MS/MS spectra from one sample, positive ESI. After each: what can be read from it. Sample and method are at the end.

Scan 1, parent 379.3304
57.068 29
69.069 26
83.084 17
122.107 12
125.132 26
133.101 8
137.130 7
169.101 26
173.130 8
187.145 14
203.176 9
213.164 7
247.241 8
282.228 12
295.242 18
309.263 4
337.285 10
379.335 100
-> Precursor loses C3H6 to 337.285. Small ions: 169.101 C13H13+, 133.101 C10H13+, 125.132 C9H17+, 69.069 C5H9+. It comes off at 9.1 min.

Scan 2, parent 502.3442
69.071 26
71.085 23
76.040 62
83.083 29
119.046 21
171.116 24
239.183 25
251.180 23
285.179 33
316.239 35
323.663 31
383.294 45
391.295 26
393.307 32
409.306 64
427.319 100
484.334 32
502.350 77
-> Precursor loses H2O to 484.334. Small ions: 76.040 C2H6NO2+, 71.085 C5H11+. It comes off at 9.2 min.

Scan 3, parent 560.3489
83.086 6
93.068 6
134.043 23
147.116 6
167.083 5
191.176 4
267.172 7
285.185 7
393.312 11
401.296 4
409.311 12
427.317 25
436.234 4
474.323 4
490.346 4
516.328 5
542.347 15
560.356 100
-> Small ions: 147.116 C11H15+, 83.086 C6H11+. It comes off at 9.2 min.

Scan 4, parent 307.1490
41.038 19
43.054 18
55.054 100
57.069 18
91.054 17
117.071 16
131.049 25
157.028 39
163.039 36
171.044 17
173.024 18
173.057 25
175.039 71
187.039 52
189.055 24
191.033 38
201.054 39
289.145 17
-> Small ions: 91.054 C7H7+, 57.069 C4H9+, 55.054 C4H7+, 43.054 C3H7+, 41.038 C3H5+. Possible markers: 91.054 (benzyl or tropylium). It comes off at 9.1 min.

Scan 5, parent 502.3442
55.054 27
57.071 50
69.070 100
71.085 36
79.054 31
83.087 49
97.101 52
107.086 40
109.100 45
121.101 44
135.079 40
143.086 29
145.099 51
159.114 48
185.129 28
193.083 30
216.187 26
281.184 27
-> Small ions: 143.086 C11H11+, 121.101 C9H13+, 107.086 C8H11+, 97.101 C7H13+, 79.054 C6H7+, 71.085 C5H11+, 69.070 C5H9+, 57.071 C4H9+, 55.054 C4H7+. It comes off at 9.2 min.

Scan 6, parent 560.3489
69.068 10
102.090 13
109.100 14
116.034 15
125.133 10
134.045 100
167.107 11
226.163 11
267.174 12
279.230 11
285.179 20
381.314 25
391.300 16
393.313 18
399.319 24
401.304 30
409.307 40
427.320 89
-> Small ions: 125.133 C9H17+, 116.034 C4H6NO3+. It comes off at 9.1 min.

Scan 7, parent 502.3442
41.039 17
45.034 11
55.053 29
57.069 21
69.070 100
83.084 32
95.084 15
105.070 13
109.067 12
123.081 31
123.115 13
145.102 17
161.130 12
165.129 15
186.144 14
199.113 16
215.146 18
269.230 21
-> Small ions: 123.081 C8H11O+, 105.070 C8H9+, 69.070 C5H9+, 57.069 C4H9+, 45.034 C2H5O+, 41.039 C3H5+. It comes off at 9.2 min.

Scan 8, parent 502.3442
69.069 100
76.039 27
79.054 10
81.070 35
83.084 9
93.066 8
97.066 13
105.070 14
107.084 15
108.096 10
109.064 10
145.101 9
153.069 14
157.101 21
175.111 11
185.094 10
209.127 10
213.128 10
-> Small ions: 157.101 C12H13+, 145.101 C11H13+, 105.070 C8H9+, 83.084 C6H11+, 81.070 C6H9+, 79.054 C6H7+, 76.039 C2H6NO2+, 69.069 C5H9+. It comes off at 9.1 min.

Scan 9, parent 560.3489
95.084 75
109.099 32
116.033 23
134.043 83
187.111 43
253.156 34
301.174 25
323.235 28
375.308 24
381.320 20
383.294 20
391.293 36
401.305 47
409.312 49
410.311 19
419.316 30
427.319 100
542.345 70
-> Small ions: 116.033 C4H6NO3+. It comes off at 9.2 min.

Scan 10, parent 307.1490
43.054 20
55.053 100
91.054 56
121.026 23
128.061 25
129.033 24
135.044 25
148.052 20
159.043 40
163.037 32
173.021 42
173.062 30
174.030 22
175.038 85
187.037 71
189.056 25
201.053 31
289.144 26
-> Small ions: 91.054 C7H7+, 55.053 C4H7+, 43.054 C3H7+. Possible markers: 91.054 (benzyl or tropylium). It comes off at 9.2 min.

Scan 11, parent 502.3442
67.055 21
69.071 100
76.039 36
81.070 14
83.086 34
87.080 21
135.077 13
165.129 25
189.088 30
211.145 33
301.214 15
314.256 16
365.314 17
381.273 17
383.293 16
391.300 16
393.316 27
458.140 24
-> Small ions: 83.086 C6H11+, 81.070 C6H9+, 76.039 C2H6NO2+, 69.071 C5H9+, 67.055 C5H7+. It comes off at 9.2 min.

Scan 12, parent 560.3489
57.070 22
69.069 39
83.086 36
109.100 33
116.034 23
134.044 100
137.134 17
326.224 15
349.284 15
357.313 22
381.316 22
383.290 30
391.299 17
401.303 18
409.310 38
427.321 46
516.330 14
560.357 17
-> Small ions: 116.034 C4H6NO3+, 109.100 C8H13+, 83.086 C6H11+, 57.070 C4H9+. It comes off at 9.1 min.

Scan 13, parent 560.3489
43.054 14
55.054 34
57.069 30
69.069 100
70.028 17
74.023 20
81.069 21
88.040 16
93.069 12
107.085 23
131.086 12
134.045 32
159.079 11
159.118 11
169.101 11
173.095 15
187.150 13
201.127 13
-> Small ions: 169.101 C13H13+, 131.086 C10H11+, 107.085 C8H11+, 93.069 C7H9+, 88.040 C3H6NO2+, 81.069 C6H9+, 74.023 C2H4NO2+, 70.028 C3H4NO+, 69.069 C5H9+, 57.069 C4H9+, 55.054 C4H7+, 43.054 C3H7+. It comes off at 9.2 min.

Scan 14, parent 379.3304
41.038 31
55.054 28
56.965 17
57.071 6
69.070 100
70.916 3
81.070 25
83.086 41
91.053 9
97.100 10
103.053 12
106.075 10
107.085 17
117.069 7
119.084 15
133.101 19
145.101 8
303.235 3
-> Small ions: 145.101 C11H13+, 133.101 C10H13+, 97.100 C7H13+, 83.086 C6H11+, 81.070 C6H9+, 69.070 C5H9+, 57.071 C4H9+, 55.054 C4H7+, 41.038 C3H5+. It comes off at 9.1 min.

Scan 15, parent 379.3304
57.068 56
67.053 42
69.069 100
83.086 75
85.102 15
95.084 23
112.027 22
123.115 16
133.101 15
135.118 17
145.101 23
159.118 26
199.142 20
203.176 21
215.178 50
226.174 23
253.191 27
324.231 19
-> Small ions: 145.101 C11H13+, 133.101 C10H13+, 85.102 C6H13+, 83.086 C6H11+, 69.069 C5H9+. It comes off at 9.1 min.

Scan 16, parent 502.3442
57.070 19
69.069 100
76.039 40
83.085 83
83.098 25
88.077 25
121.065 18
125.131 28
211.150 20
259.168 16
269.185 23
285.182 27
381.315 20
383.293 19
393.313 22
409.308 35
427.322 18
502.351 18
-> Small ions: 83.085 C6H11+, 76.039 C2H6NO2+, 69.069 C5H9+, 57.070 C4H9+. It comes off at 9.1 min.

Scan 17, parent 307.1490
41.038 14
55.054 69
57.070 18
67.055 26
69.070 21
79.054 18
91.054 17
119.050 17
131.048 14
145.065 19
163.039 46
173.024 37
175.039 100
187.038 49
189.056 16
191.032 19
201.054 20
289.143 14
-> Small ions: 91.054 C7H7+, 79.054 C6H7+, 69.070 C5H9+, 67.055 C5H7+, 57.070 C4H9+, 55.054 C4H7+, 41.038 C3H5+. Possible markers: 91.054 (benzyl or tropylium). It comes off at 9.1 min.

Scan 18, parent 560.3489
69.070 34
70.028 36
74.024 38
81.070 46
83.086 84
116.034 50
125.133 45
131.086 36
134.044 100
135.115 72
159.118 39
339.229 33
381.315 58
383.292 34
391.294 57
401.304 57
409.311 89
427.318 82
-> Small ions: 125.133 C9H17+, 116.034 C4H6NO3+, 83.086 C6H11+, 81.070 C6H9+, 74.024 C2H4NO2+, 70.028 C3H4NO+, 69.070 C5H9+. It comes off at 9.2 min.

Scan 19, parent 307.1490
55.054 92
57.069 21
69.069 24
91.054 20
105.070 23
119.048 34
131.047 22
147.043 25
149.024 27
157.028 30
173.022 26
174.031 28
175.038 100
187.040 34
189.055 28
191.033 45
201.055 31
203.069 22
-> Small ions: 105.070 C8H9+, 91.054 C7H7+, 69.069 C5H9+, 55.054 C4H7+. Possible markers: 91.054 (benzyl or tropylium). It comes off at 9.2 min.

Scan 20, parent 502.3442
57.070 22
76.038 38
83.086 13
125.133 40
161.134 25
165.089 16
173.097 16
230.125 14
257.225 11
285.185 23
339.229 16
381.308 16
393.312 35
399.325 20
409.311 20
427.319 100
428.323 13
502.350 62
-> Small ions: 125.133 C9H17+, 83.086 C6H11+, 57.070 C4H9+. It comes off at 9.2 min.

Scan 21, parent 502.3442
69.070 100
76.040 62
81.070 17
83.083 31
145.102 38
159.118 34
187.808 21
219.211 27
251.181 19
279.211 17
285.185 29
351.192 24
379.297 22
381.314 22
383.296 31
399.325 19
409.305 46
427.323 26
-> Small ions: 145.102 C11H13+, 81.070 C6H9+, 76.040 C2H6NO2+, 69.070 C5H9+. It comes off at 9.2 min.

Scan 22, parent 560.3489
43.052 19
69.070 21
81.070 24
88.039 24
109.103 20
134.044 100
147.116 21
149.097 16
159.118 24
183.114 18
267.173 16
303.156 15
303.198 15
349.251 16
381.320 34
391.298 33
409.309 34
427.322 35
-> Small ions: 149.097 C10H13O+, 147.116 C11H15+, 88.039 C3H6NO2+, 81.070 C6H9+, 69.070 C5H9+. It comes off at 9.2 min.

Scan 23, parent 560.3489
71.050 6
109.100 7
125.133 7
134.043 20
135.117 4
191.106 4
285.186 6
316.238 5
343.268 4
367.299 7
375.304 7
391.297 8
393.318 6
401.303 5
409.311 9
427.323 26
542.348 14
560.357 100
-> Small ions: 135.117 C10H15+, 125.133 C9H17+, 71.050 C4H7O+. It comes off at 9.1 min.

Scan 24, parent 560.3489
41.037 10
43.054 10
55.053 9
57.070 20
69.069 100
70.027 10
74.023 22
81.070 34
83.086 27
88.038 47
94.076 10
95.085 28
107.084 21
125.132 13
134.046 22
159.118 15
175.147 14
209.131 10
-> Small ions: 125.132 C9H17+, 95.085 C7H11+, 88.038 C3H6NO2+, 83.086 C6H11+, 81.070 C6H9+, 74.023 C2H4NO2+, 69.069 C5H9+, 57.070 C4H9+, 43.054 C3H7+, 41.037 C3H5+. Candidate ion formulas, none certain: C32H51NO5P+ (89% of fragment height). It comes off at 9.2 min.

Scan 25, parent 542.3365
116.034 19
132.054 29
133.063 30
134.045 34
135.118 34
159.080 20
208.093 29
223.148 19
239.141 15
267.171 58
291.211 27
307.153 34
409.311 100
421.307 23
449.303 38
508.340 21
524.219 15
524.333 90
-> Small ions: 116.034 C4H6NO3+. It comes off at 9.1 min.

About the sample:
Organism or sample type: Penicillium atrosanguineum
Mass spectrometer: 6545 Q-TOF LC/MS
Preparation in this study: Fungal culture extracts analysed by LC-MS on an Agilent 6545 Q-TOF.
Study design: Penicillium atrosanguineum was grown on various growth media and carbon sources to find what triggers production of the radical phoenicin. Extracts were analysed by LC-MS and molecular networking.
Project: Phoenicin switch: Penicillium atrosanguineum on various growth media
